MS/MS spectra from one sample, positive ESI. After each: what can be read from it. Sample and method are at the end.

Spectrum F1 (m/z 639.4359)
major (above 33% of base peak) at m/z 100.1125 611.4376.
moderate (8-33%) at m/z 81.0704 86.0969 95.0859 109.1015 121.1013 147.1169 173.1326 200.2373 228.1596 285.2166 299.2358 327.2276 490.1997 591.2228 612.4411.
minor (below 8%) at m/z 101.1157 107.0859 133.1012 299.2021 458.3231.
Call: Low-mass fragments fit 173.1326 C13H17+, 147.1169 C11H15+, 109.1015 C8H13+, 107.0859 C8H11+, 100.1125 C6H14N+, 95.0859 C7H11+, 86.0969 C5H12N+, 81.0704 C6H9+. Often a marker: 86.0969 (leucine or isoleucine immonium); isomers are possible. No confident formula. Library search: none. Observed at 5.6 min.

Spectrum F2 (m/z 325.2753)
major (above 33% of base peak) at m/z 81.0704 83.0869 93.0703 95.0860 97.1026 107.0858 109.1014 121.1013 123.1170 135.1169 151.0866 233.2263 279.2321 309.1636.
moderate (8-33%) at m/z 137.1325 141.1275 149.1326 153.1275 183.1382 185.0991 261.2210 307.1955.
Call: Precursor loses C2H6O to 279.2321. Low-mass fragments fit 149.1326 C11H17+, 137.1325 C10H17+, 135.1169 C10H15+, 123.1170 C9H15+, 109.1014 C8H13+, 107.0858 C8H11+, 95.0860 C7H11+, 93.0703 C7H9+, 81.0704 C6H9+. Tentative formulas, best first: C20H37O3+ (score 0.20, explains 76%). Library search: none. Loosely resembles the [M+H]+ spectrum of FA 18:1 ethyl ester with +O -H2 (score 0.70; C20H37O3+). Observed at 5.7 min.

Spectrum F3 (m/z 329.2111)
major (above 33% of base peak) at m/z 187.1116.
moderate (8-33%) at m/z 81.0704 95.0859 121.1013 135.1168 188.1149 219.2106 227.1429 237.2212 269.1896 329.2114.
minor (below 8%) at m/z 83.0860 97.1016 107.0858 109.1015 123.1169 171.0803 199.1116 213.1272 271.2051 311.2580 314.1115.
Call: C21H29O3+; most likely C21H28O3 as [M+H]+. No structure assigned. Estimated probability 0.82. Observed at 5.5 min.
Chance of each structure for C21H28O3 [M+H]+: methyl 7-oxodehydroabietate, COC(=O)C1(C)CCCC2(C)c3ccc(C(C)C)cc3C(=O)CC12 0.24; C=C(C)c1cc(O)cc2c1CCC1C(C)(C(=O)OC)CCCC21C 0.09; COC(=O)C1(C)CCCC2(C)c3cc(O)c(C(C)C)cc3C=CC12 0.09; none of these 0.58
Assigned peaks: 81.0704 C6H9+; 83.0860 C6H11+; 95.0859 C7H11+; 97.1016 C7H13+; 107.0858 C8H11+; 109.1015 C8H13+; 123.1169 C9H15+; 135.1168 C10H15+; 171.0803 C12H11O+; 187.1116 C13H15O+; 199.1116 C14H15O+; 213.1272 C15H17O+; 227.1429 C16H19O+; 269.1896 C19H25O+; 271.2051 C19H27O+; 329.2114 C21H29O3+ precursor

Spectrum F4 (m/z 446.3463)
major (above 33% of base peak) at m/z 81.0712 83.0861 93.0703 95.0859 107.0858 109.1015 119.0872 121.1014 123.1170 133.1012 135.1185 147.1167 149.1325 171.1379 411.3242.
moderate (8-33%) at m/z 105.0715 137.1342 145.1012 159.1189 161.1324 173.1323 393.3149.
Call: Tentative composition C24H48NO6+. Estimated probability 0.86. Observed at 5.7 min.
Assigned peaks: 83.0861 C6H11+; 93.0703 C7H9+; 95.0859 C7H11+; 107.0858 C8H11+; 109.1015 C8H13+; 123.1170 C9H15+; 145.1012 C11H13+; 147.1167 C11H15+; 149.1325 C11H17+; 161.1324 C12H17+; 171.1379 C10H19O2+; 173.1323 C13H17+

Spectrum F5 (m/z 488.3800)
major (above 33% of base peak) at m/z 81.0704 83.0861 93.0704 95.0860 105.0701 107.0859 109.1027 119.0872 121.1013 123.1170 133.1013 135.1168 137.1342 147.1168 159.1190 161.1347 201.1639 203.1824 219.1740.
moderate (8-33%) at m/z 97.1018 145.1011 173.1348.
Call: Low-mass fragments fit 147.1168 C11H15+, 145.1011 C11H13+, 135.1168 C10H15+, 123.1170 C9H15+, 107.0859 C8H11+, 105.0701 C8H9+, 97.1018 C7H13+, 95.0860 C7H11+, 93.0704 C7H9+, 83.0861 C6H11+, 81.0704 C6H9+. No confident formula. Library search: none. Observed at 5.8 min.

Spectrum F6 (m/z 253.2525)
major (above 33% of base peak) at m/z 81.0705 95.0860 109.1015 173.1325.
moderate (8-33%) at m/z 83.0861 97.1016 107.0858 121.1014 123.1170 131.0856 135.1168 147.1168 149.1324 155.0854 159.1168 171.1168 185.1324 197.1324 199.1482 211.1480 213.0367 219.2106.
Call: Tentative composition C17H33O+. Observed at 5.5 min.

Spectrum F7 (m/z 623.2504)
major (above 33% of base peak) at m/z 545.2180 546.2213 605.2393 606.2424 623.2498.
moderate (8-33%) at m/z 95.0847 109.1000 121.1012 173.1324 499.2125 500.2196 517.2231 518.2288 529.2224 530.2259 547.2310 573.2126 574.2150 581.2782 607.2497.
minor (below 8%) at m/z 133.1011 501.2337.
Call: C35H35N4O7+; most likely C35H34N4O7 as [M+H]+. No structure assigned. Class: Tetrapyrroles and derivatives. This scan alone may not settle the call. Estimated probability 0.89. Observed at 5.5 min.
Assigned peaks: 95.0847 C7H11+; 109.1000 C8H13+; 173.1324 C13H17+; 530.2259 C30H32N3O6+; 545.2180 C33H29N4O4+; 573.2126 C34H29N4O5+; 605.2393 C35H33N4O6+; 623.2498 C35H35N4O7+ precursor

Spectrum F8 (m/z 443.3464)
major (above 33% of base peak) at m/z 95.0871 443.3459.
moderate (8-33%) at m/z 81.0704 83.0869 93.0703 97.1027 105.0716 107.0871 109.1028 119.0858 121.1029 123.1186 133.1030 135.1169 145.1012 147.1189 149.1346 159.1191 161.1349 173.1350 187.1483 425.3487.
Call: Low-mass fragments fit 145.1012 C11H13+, 135.1169 C10H15+, 119.0858 C9H11+, 93.0703 C7H9+, 81.0704 C6H9+. No confident formula. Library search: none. Observed at 5.6 min.

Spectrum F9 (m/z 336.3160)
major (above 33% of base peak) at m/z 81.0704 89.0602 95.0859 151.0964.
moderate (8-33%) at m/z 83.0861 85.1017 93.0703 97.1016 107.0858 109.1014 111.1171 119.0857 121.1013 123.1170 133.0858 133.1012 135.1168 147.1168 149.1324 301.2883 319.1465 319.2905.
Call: Precursor loses NH3 to 319.2905. Low-mass fragments fit 135.1168 C10H15+, 123.1170 C9H15+, 119.0857 C9H11+, 111.1171 C8H15+, 109.1014 C8H13+, 107.0858 C8H11+, 97.1016 C7H13+, 95.0859 C7H11+, 93.0703 C7H9+, 89.0602 C4H9O2+, 85.1017 C6H13+, 83.0861 C6H11+, 81.0704 C6H9+. Often a marker: 89.0602 (polyethylene glycol unit); isomers are possible. No confident formula. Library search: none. Observed at 5.5 min.

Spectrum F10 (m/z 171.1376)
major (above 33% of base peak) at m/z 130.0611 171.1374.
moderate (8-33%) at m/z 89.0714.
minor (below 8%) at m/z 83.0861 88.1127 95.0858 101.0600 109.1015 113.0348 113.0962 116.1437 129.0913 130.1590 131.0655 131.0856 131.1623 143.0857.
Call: Tentative composition C10H19O2+. Observed at 5.7 min.

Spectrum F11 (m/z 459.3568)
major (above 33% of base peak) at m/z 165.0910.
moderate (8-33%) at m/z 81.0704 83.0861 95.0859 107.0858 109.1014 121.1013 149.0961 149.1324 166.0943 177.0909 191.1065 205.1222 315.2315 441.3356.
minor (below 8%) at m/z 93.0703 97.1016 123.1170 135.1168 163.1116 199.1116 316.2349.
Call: Low-mass fragments fit 149.1324 C11H17+, 135.1168 C10H15+, 123.1170 C9H15+, 109.1014 C8H13+, 107.0858 C8H11+, 97.1016 C7H13+, 95.0859 C7H11+, 93.0703 C7H9+, 83.0861 C6H11+, 81.0704 C6H9+. Tentative formulas, best first: C28H47N2O3+ (score 0.23, explains 87%). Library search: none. Observed at 5.7 min.

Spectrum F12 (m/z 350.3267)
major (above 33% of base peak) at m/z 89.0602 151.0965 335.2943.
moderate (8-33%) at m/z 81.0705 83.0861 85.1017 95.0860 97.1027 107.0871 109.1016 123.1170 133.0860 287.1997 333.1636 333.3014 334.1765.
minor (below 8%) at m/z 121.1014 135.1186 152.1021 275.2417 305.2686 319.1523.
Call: Precursor loses NH3 to 333.3014. Low-mass fragments fit 123.1170 C9H15+, 109.1016 C8H13+, 95.0860 C7H11+, 89.0602 C4H9O2+, 85.1017 C6H13+, 83.0861 C6H11+, 81.0705 C6H9+. Often a marker: 89.0602 (polyethylene glycol unit); isomers are possible. No confident formula. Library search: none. Observed at 5.6 min.

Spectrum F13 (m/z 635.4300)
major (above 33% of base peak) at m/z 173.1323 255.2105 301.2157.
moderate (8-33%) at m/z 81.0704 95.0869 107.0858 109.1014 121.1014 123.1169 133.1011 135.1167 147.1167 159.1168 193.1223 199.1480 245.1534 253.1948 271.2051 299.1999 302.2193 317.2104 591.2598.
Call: Tentative composition C40H59O6+. Estimated probability 0.74. Observed at 5.8 min.
Assigned peaks: 81.0704 C6H9+; 107.0858 C8H11+; 109.1014 C8H13+; 123.1169 C9H15+; 135.1167 C10H15+; 147.1167 C11H15+; 159.1168 C12H15+; 173.1323 C13H17+; 193.1223 C12H17O2+; 199.1480 C15H19+; 245.1534 C16H21O2+; 253.1948 C19H25+; 255.2105 C19H27+; 271.2051 C19H27O+; 299.1999 C20H27O2+; 301.2157 C20H29O2+; 317.2104 C20H29O3+

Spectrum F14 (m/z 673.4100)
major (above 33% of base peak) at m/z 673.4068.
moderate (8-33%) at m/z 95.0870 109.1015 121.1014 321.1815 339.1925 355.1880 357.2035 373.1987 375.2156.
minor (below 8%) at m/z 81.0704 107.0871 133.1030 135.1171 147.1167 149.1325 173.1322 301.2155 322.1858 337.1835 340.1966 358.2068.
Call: Tentative composition C40H58NaO7+. Estimated probability 0.59. Observed at 5.5 min.
Assigned peaks: 81.0704 C6H9+; 109.1015 C8H13+; 135.1171 C10H15+; 147.1167 C11H15+; 149.1325 C11H17+; 173.1322 C13H17+; 321.1815 C20H26NaO2+; 339.1925 C20H28NaO3+; 673.4068 C40H58NaO7+ precursor

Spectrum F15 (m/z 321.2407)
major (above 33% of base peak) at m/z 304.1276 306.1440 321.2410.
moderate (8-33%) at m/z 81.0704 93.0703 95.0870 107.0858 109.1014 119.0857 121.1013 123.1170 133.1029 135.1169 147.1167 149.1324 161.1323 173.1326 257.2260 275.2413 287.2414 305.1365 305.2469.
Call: C18H34NaO3+; most likely C18H34O3 as [M+Na]+. No structure assigned. Estimated probability 0.72. Observed at 5.5 min.
Assigned peaks: 81.0704 C6H9+; 93.0703 C7H9+; 107.0858 C8H11+; 109.1014 C8H13+; 119.0857 C9H11+; 123.1170 C9H15+; 135.1169 C10H15+; 147.1167 C11H15+; 149.1324 C11H17+; 161.1323 C12H17+; 173.1326 C13H17+; 321.2410 C18H34NaO3+ precursor

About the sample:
Source given for the study: Homo sapiens
MS platform: Q Exactive
Preparation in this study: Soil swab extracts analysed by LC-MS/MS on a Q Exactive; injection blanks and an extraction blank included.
Material: soil beneath corpse left hip
Health: pre rupture
Treatment: corpse decomposition
Setting: pine forest
Time: 0 days since placement
Data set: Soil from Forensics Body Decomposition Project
Keywords: Corpse, Swab, Decomposition
Repository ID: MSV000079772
